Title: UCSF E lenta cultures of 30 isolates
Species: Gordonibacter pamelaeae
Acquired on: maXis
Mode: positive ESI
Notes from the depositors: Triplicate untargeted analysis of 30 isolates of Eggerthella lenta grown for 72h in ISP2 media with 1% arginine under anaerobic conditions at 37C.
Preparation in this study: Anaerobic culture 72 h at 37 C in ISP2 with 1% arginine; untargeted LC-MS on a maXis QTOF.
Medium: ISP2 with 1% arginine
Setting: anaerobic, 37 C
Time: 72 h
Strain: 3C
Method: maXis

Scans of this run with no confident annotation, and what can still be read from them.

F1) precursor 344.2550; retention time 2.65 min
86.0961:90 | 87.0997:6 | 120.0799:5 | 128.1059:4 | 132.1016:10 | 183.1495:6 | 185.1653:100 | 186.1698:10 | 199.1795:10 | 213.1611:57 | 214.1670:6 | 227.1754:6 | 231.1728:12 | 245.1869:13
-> Tentatively Val-Leu-Ile, CCC(C)C(NC(=O)C(CC(C)C)NC(=O)C(N)C(C)C)C(=O)O or a related isomer (C17H33N3O4, [M+H]+). Class: Polypeptides.
Peak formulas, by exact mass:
  86.0961 C5H12N+
  132.1016 C6H14NO2+
  183.1495 C10H19N2O+
  185.1653 C10H21N2O+
  213.1611 C11H21N2O2+
  227.1754 C12H23N2O2+
  231.1728 C14H21N3+•
  245.1869 C12H25N2O3+ loss of C5H9NO

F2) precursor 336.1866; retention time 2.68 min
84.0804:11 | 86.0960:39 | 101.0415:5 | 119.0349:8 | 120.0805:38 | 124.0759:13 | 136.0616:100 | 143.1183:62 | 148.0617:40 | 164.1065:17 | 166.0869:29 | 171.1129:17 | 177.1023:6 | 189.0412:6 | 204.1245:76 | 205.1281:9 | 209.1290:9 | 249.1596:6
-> Fragments with one fitting formula: 120.0805 C8H10N+, 86.0960 C5H12N+, 84.0804 C5H10N+. No confident formula. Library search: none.

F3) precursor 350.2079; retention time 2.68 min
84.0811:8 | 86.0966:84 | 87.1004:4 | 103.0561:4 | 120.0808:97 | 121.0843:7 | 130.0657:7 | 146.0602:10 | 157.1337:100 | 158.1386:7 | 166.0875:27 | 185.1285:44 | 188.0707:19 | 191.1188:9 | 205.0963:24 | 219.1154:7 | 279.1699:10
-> Tentatively Ala-Leu-Phe, CC(C)CC(NC(=O)C(C)N)C(=O)NC(Cc1ccccc1)C(=O)O or a related isomer (C18H27N3O4, [M+H]+). Class: Polypeptides.
Candidates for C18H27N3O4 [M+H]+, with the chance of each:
  Ala-Leu-Phe, CC(C)CC(NC(=O)C(C)N)C(=O)NC(Cc1ccccc1)C(=O)O 0.40
  Ala-Ile-Phe, CCC(C)C(NC(=O)C(C)N)C(=O)NC(Cc1ccccc1)C(=O)O 0.04
  Ala-Phe-Leu, CC(C)CC(NC(=O)C(Cc1ccccc1)NC(=O)C(C)N)C(=O)O 0.03
  none of these 0.53
Peak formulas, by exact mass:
  84.0811 C5H10N+
  86.0966 C5H12N+
  120.0808 C8H10N+
  130.0657 C9H8N+
  146.0602 C9H8NO+
  157.1337 C8H17N2O+
  166.0875 C9H12NO2+
  185.1285 C9H17N2O2+
  188.0707 C11H10NO2+
  191.1188 C11H15N2O+
  205.0963 C11H13N2O2+
  279.1699 C15H23N2O3+ loss of C3H5NO

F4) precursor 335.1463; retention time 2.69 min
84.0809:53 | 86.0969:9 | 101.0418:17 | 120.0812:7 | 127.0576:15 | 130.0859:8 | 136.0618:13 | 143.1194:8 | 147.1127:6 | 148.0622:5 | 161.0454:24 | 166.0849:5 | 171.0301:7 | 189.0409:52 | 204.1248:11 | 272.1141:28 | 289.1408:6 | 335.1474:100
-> [M+H]+ of C14H26N2O3S2; best candidate, uncertain: Lipoyllysine, NC(CCCCNC(=O)CCCCC1CCSS1)C(=O)O. Class: Dithiolanes.
Candidates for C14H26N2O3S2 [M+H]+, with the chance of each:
  Lipoyllysine, NC(CCCCNC(=O)CCCCC1CCSS1)C(=O)O 0.57
  none of these 0.43
Peak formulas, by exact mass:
  84.0809 C5H10N+
  86.0969 C5H12N+
  101.0418 C5H9S+
  120.0812 C8H10N+
  127.0576 C7H11S+
  130.0859 C6H12NO2+
  147.1127 C6H15N2O2+
  161.0454 C7H13S2+
  171.0301 C8H11S2+
  189.0409 C8H13OS2+
  204.1248 C12H16N2O+•
  272.1141 C13H22NOS2+ loss of CH5NO2
  289.1408 C13H25N2OS2+ loss of CH2O2
  335.1474 precursor

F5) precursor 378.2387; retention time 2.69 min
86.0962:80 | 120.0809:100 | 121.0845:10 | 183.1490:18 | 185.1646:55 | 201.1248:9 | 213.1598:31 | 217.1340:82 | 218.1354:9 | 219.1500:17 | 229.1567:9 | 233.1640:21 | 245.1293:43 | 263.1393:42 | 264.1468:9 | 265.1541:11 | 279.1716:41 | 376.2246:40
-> Tentatively Val-Leu-Phe, CC(C)CC(NC(=O)C(N)C(C)C)C(=O)NC(Cc1ccccc1)C(=O)O or a related isomer (C20H31N3O4, [M+H]+).
Peak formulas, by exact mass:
  86.0962 C5H12N+
  120.0809 C8H10N+
  183.1490 C10H19N2O+
  185.1646 C10H21N2O+
  201.1248 C9H17N2O3+
  213.1598 C11H21N2O2+
  217.1340 C13H17N2O+
  219.1500 C13H19N2O+
  233.1640 C14H21N2O+
  245.1293 C14H17N2O2+
  263.1393 C14H19N2O3+
  265.1541 C14H21N2O3+
  279.1716 C15H23N2O3+ loss of C5H9NO

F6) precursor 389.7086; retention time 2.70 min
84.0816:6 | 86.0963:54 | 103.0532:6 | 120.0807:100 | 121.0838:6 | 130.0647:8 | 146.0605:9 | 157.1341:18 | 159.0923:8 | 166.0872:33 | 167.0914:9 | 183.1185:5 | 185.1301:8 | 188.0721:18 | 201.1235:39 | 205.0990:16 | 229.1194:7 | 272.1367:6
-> Fragments with one fitting formula: 157.1341 C8H17N2O+, 130.0647 C9H8N+, 120.0807 C8H10N+, 86.0963 C5H12N+, 84.0816 C5H10N+. No confident formula. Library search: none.

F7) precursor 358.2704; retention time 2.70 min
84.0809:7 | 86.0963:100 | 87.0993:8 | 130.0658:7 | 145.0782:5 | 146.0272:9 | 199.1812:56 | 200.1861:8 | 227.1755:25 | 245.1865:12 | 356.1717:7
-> C18H36N3O4+; most likely C18H35N3O4 as [M+H]+. No structure assigned.
Candidates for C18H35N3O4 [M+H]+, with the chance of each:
  Leu-leu-leu, CC(C)CC(N)C(=O)NC(CC(C)C)C(=O)NC(CC(C)C)C(=O)O 0.15
  Ile-Ile-Ile, CCC(C)C(N)C(=O)NC(C(=O)NC(C(=O)O)C(C)CC)C(C)CC 0.04
  none of these 0.81
Peak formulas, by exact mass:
  84.0809 C5H10N+
  86.0963 C5H12N+
  130.0658 C9H8N+
  199.1812 C11H23N2O+
  227.1755 C12H23N2O2+
  245.1865 C12H25N2O3+

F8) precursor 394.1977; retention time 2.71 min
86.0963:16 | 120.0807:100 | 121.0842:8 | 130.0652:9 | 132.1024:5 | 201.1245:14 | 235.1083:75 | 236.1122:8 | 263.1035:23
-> Tentatively Leu-Phe-Asp, CC(C)CC(N)C(=O)NC(Cc1ccccc1)C(=O)NC(CC(=O)O)C(=O)O or a related isomer (C19H27N3O6, [M+H]+).
Peak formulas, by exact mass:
  86.0963 C5H12N+
  120.0807 C8H10N+
  130.0652 C9H8N+
  132.1024 C6H14NO2+
  201.1245 C9H17N2O3+
  235.1083 C12H15N2O3+
  263.1035 C13H15N2O4+

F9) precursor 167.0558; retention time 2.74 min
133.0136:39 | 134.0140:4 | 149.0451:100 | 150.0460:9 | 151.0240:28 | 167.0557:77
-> Ion formula probably C6H15OS2+. This ion alone may not settle the call.
Peak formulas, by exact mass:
  133.0136 C5H9S2+ loss of CH6O
  149.0451 C6H13S2+ loss of H2O
  151.0240 C5H11OS2+ loss of CH4
  167.0557 precursor

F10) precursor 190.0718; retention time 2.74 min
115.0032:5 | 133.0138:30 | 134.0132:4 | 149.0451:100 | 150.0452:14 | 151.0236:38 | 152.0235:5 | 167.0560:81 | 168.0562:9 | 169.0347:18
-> Reads as siloxane background ion.

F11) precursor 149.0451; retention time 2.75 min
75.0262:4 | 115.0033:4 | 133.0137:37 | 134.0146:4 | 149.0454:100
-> Ion formula probably C5H9O5+. A better scan would help confirm this.
Peak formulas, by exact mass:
  115.0033 C4H3O4+ loss of CH6O
  133.0137 C4H5O5+ loss of CH4
  149.0454 precursor

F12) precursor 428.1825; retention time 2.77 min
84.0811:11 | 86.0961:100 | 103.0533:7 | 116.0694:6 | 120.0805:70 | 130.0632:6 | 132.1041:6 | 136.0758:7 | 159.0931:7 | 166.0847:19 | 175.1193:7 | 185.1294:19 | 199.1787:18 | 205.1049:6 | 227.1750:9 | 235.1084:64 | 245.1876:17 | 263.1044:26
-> Tentatively Asp-Phe-Phe, NC(CC(=O)O)C(=O)NC(Cc1ccccc1)C(=O)NC(Cc1ccccc1)C(=O)O or a related isomer (C22H25N3O6, [M+H]+).
Peak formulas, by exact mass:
  84.0811 C5H10N+
  86.0961 C5H12N+
  120.0805 C8H10N+
  136.0758 C8H10NO+
  185.1294 C9H17N2O2+
  235.1084 C12H15N2O3+
  263.1044 C13H15N2O4+

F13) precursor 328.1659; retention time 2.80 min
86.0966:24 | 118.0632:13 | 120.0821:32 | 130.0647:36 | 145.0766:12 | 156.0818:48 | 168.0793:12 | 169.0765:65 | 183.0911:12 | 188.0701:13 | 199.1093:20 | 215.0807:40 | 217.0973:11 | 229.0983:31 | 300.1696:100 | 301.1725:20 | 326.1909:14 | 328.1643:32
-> C18H22N3O3+; most likely C18H21N3O3 as [M+H]+. No structure assigned.
Candidates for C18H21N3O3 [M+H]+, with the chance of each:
  CC(C)C1NCC2c3[nH]c4ccccc4c3CC(C(=O)O)N2C1=O (in silico) 0.12
  none of these 0.88
Peak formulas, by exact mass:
  86.0966 C5H12N+
  130.0647 C9H8N+
  145.0766 C9H9N2+
  156.0818 C11H10N+
  168.0793 C9H12O3+•
  169.0765 C11H9N2+
  183.0911 C12H11N2+
  188.0701 C11H10NO2+
  199.1093 C9H15N2O3+
  215.0807 C12H11N2O2+
  217.0973 C12H13N2O2+
  229.0983 C13H13N2O2+ loss of C5H9NO
  300.1696 C17H22N3O2+ loss of CO
  328.1643 precursor

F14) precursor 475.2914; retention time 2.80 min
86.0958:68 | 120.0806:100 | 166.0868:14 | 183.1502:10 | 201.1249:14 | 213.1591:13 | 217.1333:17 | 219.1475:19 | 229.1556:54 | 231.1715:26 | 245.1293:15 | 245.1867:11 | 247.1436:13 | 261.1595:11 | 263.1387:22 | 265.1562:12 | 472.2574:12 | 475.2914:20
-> Ion formula probably C25H39N4O5+.
Peak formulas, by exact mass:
  86.0958 C5H12N+
  120.0806 C8H10N+
  166.0868 C9H12NO2+
  183.1502 C10H19N2O+
  201.1249 C9H17N2O3+
  213.1591 C11H21N2O2+
  217.1333 C13H17N2O+
  229.1556 C11H21N2O3+
  231.1715 C11H23N2O3+
  245.1293 C14H17N2O2+
  245.1867 C12H25N2O3+
  247.1436 C14H19N2O2+
  261.1595 C15H21N2O2+
  263.1387 C14H19N2O3+
  265.1562 C14H21N2O3+
  475.2914 precursor

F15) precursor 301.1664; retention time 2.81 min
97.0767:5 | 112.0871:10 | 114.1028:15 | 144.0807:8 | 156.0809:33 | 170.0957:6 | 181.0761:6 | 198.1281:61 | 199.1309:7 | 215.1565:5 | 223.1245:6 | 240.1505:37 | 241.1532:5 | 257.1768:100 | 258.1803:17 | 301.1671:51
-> Ion formula probably C16H21N4O2+.
Peak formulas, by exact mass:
  97.0767 C5H9N2+
  112.0871 C5H10N3+
  114.1028 C5H12N3+
  144.0807 C10H10N+
  156.0809 C11H10N+
  170.0957 C12H12N+
  181.0761 C12H9N2+
  198.1281 C14H16N+
  223.1245 C15H15N2+ loss of CH6N2O2
  240.1505 C15H18N3+ loss of CH3NO2
  257.1768 C15H21N4+ loss of CO2
  301.1671 precursor

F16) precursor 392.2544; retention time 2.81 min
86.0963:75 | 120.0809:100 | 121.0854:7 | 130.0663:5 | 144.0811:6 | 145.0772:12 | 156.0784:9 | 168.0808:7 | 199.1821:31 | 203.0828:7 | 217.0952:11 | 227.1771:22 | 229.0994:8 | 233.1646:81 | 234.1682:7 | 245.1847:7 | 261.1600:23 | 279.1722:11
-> Tentatively Leu-Ile-Phe, CCC(C)C(NC(=O)C(N)CC(C)C)C(=O)NC(Cc1ccccc1)C(=O)O or a related isomer (C21H33N3O4, [M+H]+). Class: Polypeptides.
Candidates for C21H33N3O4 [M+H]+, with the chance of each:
  Leu-Leu-Phe, CC(C)CC(N)C(=O)NC(CC(C)C)C(=O)NC(Cc1ccccc1)C(=O)O 0.14
  Ile-Leu-Phe, CCC(C)C(N)C(=O)NC(CC(C)C)C(=O)NC(Cc1ccccc1)C(=O)O 0.05
  Ile-Ile-Phe, CCC(C)C(N)C(=O)NC(C(=O)NC(Cc1ccccc1)C(=O)O)C(C)CC 0.04
  Leu-Ile-Phe, CCC(C)C(NC(=O)C(N)CC(C)C)C(=O)NC(Cc1ccccc1)C(=O)O 0.03
  none of these 0.74
Peak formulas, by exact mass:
  86.0963 C5H12N+
  120.0809 C8H10N+
  130.0663 C9H8N+
  144.0811 C10H10N+
  145.0772 C9H9N2+
  168.0808 C12H10N+
  199.1821 C11H23N2O+
  203.0828 C11H11N2O2+
  227.1771 C12H23N2O2+
  233.1646 C14H21N2O+
  261.1600 C15H21N2O2+
  279.1722 C15H23N2O3+

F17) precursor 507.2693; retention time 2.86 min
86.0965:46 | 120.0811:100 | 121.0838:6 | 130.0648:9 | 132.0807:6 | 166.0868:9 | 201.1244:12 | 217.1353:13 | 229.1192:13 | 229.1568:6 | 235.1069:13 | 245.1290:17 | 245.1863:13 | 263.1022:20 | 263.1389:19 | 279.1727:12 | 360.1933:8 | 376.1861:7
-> Fragments with one fitting formula: 132.0807 C9H10N+, 130.0648 C9H8N+, 120.0811 C8H10N+, 86.0965 C5H12N+. No confident formula. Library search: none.

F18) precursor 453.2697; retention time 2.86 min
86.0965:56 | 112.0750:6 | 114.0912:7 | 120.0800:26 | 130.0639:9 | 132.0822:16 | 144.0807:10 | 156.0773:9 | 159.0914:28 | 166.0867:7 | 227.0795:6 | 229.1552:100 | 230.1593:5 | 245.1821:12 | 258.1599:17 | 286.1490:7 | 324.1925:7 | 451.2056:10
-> C22H37N4O6+; most likely C22H36N4O6 as [M+H]+. No structure assigned.
Peak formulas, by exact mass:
  86.0965 C5H12N+
  114.0912 C6H12NO+
  120.0800 C8H10N+
  144.0807 C10H10N+
  156.0773 C6H10N3O2+
  159.0914 C10H11N2+
  166.0867 C9H12NO2+
  229.1552 C11H21N2O3+
  258.1599 C15H20N3O+
  324.1925 C16H26N3O4+

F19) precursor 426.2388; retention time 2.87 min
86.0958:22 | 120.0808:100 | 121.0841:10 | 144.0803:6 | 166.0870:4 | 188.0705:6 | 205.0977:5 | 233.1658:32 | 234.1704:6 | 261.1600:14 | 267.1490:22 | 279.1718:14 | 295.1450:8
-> Tentatively Leu-Phe-Phe, CC(C)CC(N)C(=O)NC(Cc1ccccc1)C(=O)NC(Cc1ccccc1)C(=O)O or a related isomer (C24H31N3O4, [M+H]+). Class: Polypeptides.
Candidates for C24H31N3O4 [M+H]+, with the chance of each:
  Phe-Leu-Phe, CC(C)CC(NC(=O)C(N)Cc1ccccc1)C(=O)NC(Cc1ccccc1)C(=O)O 0.25
  Leu-Phe-Phe, CC(C)CC(N)C(=O)NC(Cc1ccccc1)C(=O)NC(Cc1ccccc1)C(=O)O 0.14
  Phe-Phe-Leu, CC(C)CC(NC(=O)C(Cc1ccccc1)NC(=O)C(N)Cc1ccccc1)C(=O)O 0.04
  Phe-Ile-Phe, CCC(C)C(NC(=O)C(N)Cc1ccccc1)C(=O)NC(Cc1ccccc1)C(=O)O 0.03
  none of these 0.54
Peak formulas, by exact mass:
  86.0958 C5H12N+
  120.0808 C8H10N+
  144.0803 C10H10N+
  166.0870 C9H12NO2+
  188.0705 C11H10NO2+
  205.0977 C11H13N2O2+
  233.1658 C14H21N2O+
  261.1600 C15H21N2O2+
  267.1490 C17H19N2O+
  279.1718 C15H23N2O3+
  295.1450 C18H19N2O2+

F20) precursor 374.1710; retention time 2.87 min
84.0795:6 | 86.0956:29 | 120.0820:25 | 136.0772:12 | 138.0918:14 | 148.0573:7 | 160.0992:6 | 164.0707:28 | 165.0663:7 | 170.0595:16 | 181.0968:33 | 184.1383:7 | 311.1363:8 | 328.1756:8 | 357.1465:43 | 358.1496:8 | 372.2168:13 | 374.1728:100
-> C19H24N3O5+; most likely C19H23N3O5 as [M+H]+. No structure assigned.
Candidates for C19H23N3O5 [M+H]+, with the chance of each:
  CCOC(=O)c1ccc(N2C(=O)CC(N3CCC(C(N)=O)CC3)C2=O)cc1 0.29
  none of these 0.71
Peak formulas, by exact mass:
  86.0956 C5H12N+
  120.0820 C8H10N+
  138.0918 C8H12NO+
  160.0992 C10H12N2+•
  164.0707 C9H10NO2+
  165.0663 C8H9N2O2+
  170.0595 C11H8NO+
  181.0968 C9H13N2O2+
  357.1465 C19H21N2O5+ loss of NH3
  374.1728 precursor

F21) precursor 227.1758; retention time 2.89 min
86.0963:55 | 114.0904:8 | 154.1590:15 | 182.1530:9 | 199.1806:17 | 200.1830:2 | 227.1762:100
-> C12H23N2O2+; most likely C12H22N2O2 as [M+H]+. No structure assigned. Class: Carboxylic acids and derivatives. A better scan would help confirm this.
Candidates, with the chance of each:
  Cyclo(L-leucyl-leucyl), CC(C)CC1NC(=O)C(CC(C)C)NC1=O as [M+H]+ 0.18
  Cyclo-(Leu-Ile), CCC(C)C1N=C(O)C(CC(C)C)N=C1O as [M+H]+ 0.16
  Leucylleucine, CC(C)CC(N)C(=O)NC(CC(C)C)C(=O)O as [M+H-H2O]+ 0.06
  none of these 0.60
Peak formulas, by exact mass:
  86.0963 C5H12N+
  154.1590 C10H20N+ loss of C2H3NO2
  199.1806 C11H23N2O+ loss of CO
  227.1762 precursor

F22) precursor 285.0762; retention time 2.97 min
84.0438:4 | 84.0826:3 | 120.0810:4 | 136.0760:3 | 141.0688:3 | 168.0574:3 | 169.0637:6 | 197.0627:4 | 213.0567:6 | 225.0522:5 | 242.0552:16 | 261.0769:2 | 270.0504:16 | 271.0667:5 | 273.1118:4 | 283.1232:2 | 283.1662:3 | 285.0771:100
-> Fragments with one fitting formula: 120.0810 C8H10N+, 84.0438 C4H6NO+. No confident formula. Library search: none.

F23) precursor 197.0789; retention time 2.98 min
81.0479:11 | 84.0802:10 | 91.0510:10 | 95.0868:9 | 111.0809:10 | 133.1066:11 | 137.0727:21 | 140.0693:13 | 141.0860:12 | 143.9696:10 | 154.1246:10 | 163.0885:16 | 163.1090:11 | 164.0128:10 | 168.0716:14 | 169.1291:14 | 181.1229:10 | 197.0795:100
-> Fragments with one fitting formula: 111.0809 C7H11O+. No confident formula. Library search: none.

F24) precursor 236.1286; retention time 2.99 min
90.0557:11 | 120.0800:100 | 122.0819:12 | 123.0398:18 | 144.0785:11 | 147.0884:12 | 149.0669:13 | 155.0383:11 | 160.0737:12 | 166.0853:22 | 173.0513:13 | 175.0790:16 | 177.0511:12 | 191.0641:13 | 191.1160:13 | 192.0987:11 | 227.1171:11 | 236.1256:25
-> Ion formula probably C13H18NO3+.

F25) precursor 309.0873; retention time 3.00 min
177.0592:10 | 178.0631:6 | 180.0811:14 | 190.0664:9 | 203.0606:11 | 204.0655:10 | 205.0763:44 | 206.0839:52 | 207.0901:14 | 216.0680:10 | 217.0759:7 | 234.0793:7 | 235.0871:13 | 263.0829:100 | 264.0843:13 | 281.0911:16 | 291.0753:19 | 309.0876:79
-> [M+H]+ of C17H12N2O4; best candidate, uncertain: Flazin, O=C(O)c1cc2c([nH]c3ccccc32)c(-c2ccc(CO)o2)n1.
Candidates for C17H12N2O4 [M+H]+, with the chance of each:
  Flazin, O=C(O)c1cc2c([nH]c3ccccc32)c(-c2ccc(CO)o2)n1 0.52
  O=C1c2ncccc2-c2[nH]c(=O)c3cc(CO)c(CO)cc3c21 0.03
  none of these 0.45
Peak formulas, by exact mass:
  180.0811 C13H10N+
  190.0664 C14H8N+
  204.0655 C11H10NO3+
  205.0763 C14H9N2+
  206.0839 C14H10N2+•
  216.0680 C15H8N2+•
  217.0759 C15H9N2+ loss of C2H4O4
  235.0871 C15H11N2O+ loss of C2H2O3
  263.0829 C16H11N2O2+ loss of CH2O2
  281.0911 C16H13N2O3+ loss of CO
  291.0753 C17H11N2O3+ loss of H2O
  309.0876 precursor
